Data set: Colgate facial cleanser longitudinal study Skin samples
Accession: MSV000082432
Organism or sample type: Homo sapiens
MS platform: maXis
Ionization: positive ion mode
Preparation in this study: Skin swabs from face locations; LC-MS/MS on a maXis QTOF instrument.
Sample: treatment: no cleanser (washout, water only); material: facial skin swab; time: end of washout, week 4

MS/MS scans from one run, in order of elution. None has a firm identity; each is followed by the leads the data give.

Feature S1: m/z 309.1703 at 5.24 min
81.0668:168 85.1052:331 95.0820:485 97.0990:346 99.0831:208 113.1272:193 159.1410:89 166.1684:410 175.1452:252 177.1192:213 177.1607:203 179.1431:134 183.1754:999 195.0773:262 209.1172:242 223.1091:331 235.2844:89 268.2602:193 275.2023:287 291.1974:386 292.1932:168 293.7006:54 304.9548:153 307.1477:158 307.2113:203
Best ion formula, uncertain: C14H29O5S+. This scan alone may not settle the call. Much of the strong signal is not assigned to this ion.

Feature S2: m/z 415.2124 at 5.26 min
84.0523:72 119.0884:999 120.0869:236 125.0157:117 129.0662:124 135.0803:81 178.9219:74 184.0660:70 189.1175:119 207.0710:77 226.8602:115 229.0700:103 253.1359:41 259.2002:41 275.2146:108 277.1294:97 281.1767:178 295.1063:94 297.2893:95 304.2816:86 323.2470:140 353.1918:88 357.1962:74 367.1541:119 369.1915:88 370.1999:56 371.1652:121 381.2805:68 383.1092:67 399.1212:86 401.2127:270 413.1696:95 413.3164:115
Best ion formula, uncertain: C24H31O6+. Much of the strong signal is not assigned to this ion.

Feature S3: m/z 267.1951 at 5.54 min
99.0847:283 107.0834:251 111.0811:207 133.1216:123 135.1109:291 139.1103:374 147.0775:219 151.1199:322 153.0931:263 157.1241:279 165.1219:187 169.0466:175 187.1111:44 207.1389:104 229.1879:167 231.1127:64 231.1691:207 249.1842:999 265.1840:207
Likely formula C16H26O3 ([M+H]+, ion C16H27O3+).
